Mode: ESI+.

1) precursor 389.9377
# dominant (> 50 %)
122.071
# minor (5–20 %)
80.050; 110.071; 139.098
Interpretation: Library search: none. No confident formula. Low-mass fragments fit 139.098 C6H11N4+, 122.071 C6H8N3+, 110.071 C5H8N3+, 80.050 C5H6N+. RT = 4.0 min

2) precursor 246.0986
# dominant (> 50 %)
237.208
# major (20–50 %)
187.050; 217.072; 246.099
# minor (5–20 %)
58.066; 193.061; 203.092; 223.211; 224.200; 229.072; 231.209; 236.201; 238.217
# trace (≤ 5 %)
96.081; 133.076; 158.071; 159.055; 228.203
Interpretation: C11H12N5O2+; most likely C11H11N5O2 as [M+H]+. No structure assigned. RT = 3.8 min

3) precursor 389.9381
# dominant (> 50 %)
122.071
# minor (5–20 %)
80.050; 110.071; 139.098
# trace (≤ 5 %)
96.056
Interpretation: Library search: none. No confident formula. Low-mass fragments fit 139.098 C6H11N4+, 122.071 C6H8N3+, 110.071 C5H8N3+, 80.050 C5H6N+. RT = 3.6 min

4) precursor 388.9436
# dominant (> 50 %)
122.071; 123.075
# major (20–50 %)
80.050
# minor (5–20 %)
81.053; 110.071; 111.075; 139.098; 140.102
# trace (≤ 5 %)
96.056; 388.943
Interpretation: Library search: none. No confident formula. Low-mass fragments fit 139.098 C6H11N4+, 122.071 C6H8N3+, 110.071 C5H8N3+, 80.050 C5H6N+. RT = 3.8 min

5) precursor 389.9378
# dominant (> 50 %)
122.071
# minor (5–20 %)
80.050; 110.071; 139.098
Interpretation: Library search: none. No confident formula. Low-mass fragments fit 139.098 C6H11N4+, 122.071 C6H8N3+, 110.071 C5H8N3+, 80.050 C5H6N+. RT = 3.2 min

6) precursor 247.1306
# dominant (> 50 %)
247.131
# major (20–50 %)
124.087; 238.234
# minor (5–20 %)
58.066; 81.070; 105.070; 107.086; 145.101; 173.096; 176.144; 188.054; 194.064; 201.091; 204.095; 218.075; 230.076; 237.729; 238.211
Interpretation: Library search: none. No confident formula. Low-mass fragments fit 124.087 C6H10N3+, 107.086 C8H11+, 105.070 C8H9+, 81.070 C6H9+, 58.066 C3H8N+. RT = 4.2 min

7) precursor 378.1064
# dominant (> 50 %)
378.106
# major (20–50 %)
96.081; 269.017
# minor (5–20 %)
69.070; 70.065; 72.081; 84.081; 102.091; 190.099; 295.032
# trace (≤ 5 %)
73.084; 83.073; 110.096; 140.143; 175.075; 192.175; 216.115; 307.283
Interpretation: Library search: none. Formula candidates: C20H19ClF2NO2+ 0.46; C19H19F2NO3P+ 0.21. Low-mass fragments fit 140.143 C9H18N+, 110.096 C7H12N+, 102.091 C5H12NO+, 96.081 C6H10N+, 84.081 C5H10N+, 72.081 C4H10N+, 70.065 C4H8N+, 69.070 C5H9+. RT = 4.1 min

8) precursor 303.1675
# dominant (> 50 %)
148.087 [C8H10N3+]; 286.141 [C13H16N7O+ loss of NH3]; 303.167 [C13H19N8O+ precursor]
# major (20–50 %)
191.092 [C9H11N4O+]; 244.119 [C12H14N5O+ loss of CH5N3]; 274.141 [C12H16N7O+ loss of CH3N]
# minor (5–20 %)
60.056; 84.056 [C3H6N3+]; 96.055 [C4H6N3+]; 98.071 [C4H8N3+]; 122.071 [C6H8N3+]; 134.071 [C7H8N3+]; 160.087 [C9H10N3+]; 165.077 [C7H9N4O+]; 201.114; 231.135 [C11H15N6+ loss of C2H4N2O]; 243.135 [C12H15N6+ loss of CH4N2O]; 257.112
Interpretation: C13H19N8O+; most likely C13H18N8O as [M+H]+. No structure assigned. RT = 3.6 min

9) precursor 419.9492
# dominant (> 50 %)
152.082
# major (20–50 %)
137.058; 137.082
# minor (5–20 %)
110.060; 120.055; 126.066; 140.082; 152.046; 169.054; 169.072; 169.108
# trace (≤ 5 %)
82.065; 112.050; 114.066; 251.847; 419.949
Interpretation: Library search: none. No confident formula. Low-mass fragments fit 169.108 C7H13N4O+, 169.072 C6H9N4O2+, 152.082 C7H10N3O+, 152.046 C6H6N3O2+, 140.082 C6H10N3O+, 137.082 C6H9N4+, 126.066 C5H8N3O+, 120.055 C6H6N3+, 110.060 C6H8NO+. RT = 3.4 min

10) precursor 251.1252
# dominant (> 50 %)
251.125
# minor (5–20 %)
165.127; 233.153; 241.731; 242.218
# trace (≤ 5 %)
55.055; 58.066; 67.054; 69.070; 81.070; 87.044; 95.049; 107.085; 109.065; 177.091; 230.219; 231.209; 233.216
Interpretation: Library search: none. No confident formula. Low-mass fragments fit 165.127 C11H17O+, 109.065 C7H9O+, 107.085 C8H11+, 95.049 C6H7O+, 87.044 C4H7O2+, 81.070 C6H9+, 69.070 C5H9+, 67.054 C5H7+, 58.066 C3H8N+, 55.055 C4H7+. RT = 3.9 min

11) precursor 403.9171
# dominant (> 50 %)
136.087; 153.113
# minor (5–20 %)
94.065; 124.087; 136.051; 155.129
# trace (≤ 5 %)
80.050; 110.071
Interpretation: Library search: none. No confident formula. Low-mass fragments fit 155.129 C7H15N4+, 153.113 C7H13N4+, 136.087 C7H10N3+, 124.087 C6H10N3+, 94.065 C6H8N+. RT = 3.3 min

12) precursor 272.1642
# dominant (> 50 %)
91.054 [C7H7+]; 246.221; 263.206; 272.164 [C17H22NO2+ precursor]
# major (20–50 %)
81.070 [C6H9+]; 93.070 [C7H9+]; 119.085 [C9H11+]; 249.209; 254.200
# minor (5–20 %)
67.055 [C5H7+]; 69.070 [C5H9+]; 79.054 [C6H7+]; 95.085 [C7H11+]; 96.081 [C6H10N+]; 105.070 [C8H9+]; 107.085 [C8H11+]; 133.101 [C10H13+]; 260.237
Interpretation: Ion formula probably C17H22NO2+. RT = 3.6 min

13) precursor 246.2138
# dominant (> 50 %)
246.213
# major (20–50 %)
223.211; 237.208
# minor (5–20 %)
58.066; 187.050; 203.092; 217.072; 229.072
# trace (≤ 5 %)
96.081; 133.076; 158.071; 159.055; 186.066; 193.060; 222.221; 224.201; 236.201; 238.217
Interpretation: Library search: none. No confident formula. RT = 3.9 min

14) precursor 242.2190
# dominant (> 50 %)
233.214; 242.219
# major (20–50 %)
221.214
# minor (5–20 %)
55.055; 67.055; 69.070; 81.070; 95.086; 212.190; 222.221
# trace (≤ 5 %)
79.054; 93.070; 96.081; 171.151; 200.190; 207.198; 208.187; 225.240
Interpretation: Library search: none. No confident formula. RT = 4.2 min

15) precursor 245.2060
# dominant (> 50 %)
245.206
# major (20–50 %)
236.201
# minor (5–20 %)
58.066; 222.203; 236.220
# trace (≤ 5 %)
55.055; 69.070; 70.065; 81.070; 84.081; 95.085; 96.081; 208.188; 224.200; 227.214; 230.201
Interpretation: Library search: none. No confident formula. Low-mass fragments fit 58.066 C3H8N+. RT = 3.6 min

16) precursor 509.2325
# dominant (> 50 %)
83.049 [C5H7O+]; 492.206 [C26H30N5O3S+ loss of NH3]
# major (20–50 %)
55.055 [C4H7+]; 206.154 [C13H20NO+]; 392.154 [C21H22N5OS+]
# minor (5–20 %)
118.086 [C5H12NO2+]; 134.096 [C9H12N+]; 136.112 [C9H14N+]; 162.128 [C11H16N+]; 174.128 [C12H16N+]; 180.138 [C11H18NO+]; 188.143 [C13H18N+]; 229.120 [C11H13N6+]; 356.177; 410.164 [C21H24N5O2S+ loss of C5H9NO]; 456.230; 474.196 [C26H28N5O2S+ loss of H2O + NH3]; 509.232 [C26H33N6O3S+ precursor]
Interpretation: Ion formula probably C26H33N6O3S+. RT = 3.4 min

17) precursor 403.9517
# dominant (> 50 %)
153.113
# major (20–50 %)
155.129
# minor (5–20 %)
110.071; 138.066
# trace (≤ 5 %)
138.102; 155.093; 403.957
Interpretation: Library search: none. No confident formula. Low-mass fragments fit 155.129 C7H15N4+, 153.113 C7H13N4+, 138.066 C6H8N3O+, 110.071 C5H8N3+. RT = 3.1 min

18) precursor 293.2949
# dominant (> 50 %)
72.081 [C4H10N+]; 84.081 [C5H10N+]; 293.295 [C19H37N2+ precursor]
# minor (5–20 %)
101.107 [C5H13N2+]; 276.268 [C19H34N+ loss of NH3]
Interpretation: Tentatively CC(C)=CCCC(C)=CCCC(C)=CCNCCCCN or a related isomer (C19H36N2, [M+H]+). RT = 3.7 min.
Structure candidates for C19H36N2 [M+H]+, most likely first: CC(C)=CCCC(C)=CCCC(C)=CCNCCCCN, p=0.39 | none of these, p=0.61

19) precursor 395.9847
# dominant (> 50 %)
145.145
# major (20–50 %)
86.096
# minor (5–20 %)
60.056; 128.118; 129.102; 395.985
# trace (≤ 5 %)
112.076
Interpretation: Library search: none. No confident formula. Low-mass fragments fit 145.145 C6H17N4+, 129.102 C6H13N2O+, 128.118 C6H14N3+, 86.096 C5H12N+. RT = 3.3 min

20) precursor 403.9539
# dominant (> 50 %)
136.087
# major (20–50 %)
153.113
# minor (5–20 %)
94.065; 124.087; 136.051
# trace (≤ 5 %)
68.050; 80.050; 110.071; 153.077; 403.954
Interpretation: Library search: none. No confident formula. Low-mass fragments fit 153.113 C7H13N4+, 136.087 C7H10N3+, 124.087 C6H10N3+, 94.065 C6H8N+. RT = 3.5 min

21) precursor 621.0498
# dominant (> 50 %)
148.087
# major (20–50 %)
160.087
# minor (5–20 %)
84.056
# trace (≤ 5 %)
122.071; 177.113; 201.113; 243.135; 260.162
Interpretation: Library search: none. No confident formula. Low-mass fragments fit 160.087 C9H10N3+, 148.087 C8H10N3+, 84.056 C3H6N3+. RT = 3.5 min

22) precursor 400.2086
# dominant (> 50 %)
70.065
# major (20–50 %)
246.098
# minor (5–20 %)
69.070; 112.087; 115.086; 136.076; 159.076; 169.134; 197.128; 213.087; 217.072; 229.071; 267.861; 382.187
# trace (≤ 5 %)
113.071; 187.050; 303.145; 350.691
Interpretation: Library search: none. Formula candidates: C19H34N3O2S2+ 0.16. Low-mass fragments fit 169.134 C9H17N2O+, 159.076 C6H11N2O3+, 136.076 C8H10NO+, 115.086 C5H11N2O+, 112.087 C5H10N3+, 70.065 C4H8N+, 69.070 C5H9+. RT = 3.2 min

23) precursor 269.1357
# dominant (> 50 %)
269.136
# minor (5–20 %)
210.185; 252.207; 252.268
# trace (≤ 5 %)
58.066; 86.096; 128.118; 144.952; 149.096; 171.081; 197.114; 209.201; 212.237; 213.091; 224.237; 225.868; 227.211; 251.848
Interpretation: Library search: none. No confident formula. Low-mass fragments fit 128.118 C6H14N3+, 86.096 C5H12N+, 58.066 C3H8N+. RT = 3.6 min

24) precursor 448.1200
# dominant (> 50 %)
148.087 [C8H10N3+]
# major (20–50 %)
448.120 [C17H23BrN9O+ precursor]
# minor (5–20 %)
84.056 [C3H6N3+]; 96.055 [C4H6N3+]; 98.071 [C4H8N3+]; 160.087 [C9H10N3+]; 177.113; 189.113 [C10H13N4+]; 201.113 [C11H13N4+]; 218.140 [C11H16N5+]; 231.135 [C11H15N6+]; 243.135 [C12H15N6+]; 248.162 [C11H18N7+]; 260.162 [C12H18N7+]; 277.188 [C12H21N8+]; 336.045 [C13H15BrN5O+]; 389.072 [C16H18BrN6O+ loss of CH5N3]
# trace (≤ 5 %)
431.093 [C17H20BrN8O+ loss of NH3]
Interpretation: C17H23BrN9O+; most likely C17H22BrN9O as [M+H]+. No structure assigned. RT = 3.6 min.
Structure candidates for C17H22BrN9O [M+H]+, most likely first: NCC1C(CNC(=O)c2cc(Br)c[nH]2)C(c2cnc(N)[nH]2)C1c1cnc(N)[nH]1 (in silico), p=0.11 | NCC1C(c2cnc(N)[nH]2)C(CNC(=O)c2cc(Br)c[nH]2)C1c1cnc(N)[nH]1 (in silico), p=0.03 | none of these, p=0.86

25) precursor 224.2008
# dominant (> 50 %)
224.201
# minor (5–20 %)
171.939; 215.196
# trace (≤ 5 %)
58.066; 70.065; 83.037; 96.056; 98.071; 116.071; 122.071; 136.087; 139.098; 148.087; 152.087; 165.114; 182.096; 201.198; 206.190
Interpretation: Ion formula probably C14H26NO+. RT = 3.3 min

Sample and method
Source given for the study: environmental samples
Instrument: Q Exactive
Preparation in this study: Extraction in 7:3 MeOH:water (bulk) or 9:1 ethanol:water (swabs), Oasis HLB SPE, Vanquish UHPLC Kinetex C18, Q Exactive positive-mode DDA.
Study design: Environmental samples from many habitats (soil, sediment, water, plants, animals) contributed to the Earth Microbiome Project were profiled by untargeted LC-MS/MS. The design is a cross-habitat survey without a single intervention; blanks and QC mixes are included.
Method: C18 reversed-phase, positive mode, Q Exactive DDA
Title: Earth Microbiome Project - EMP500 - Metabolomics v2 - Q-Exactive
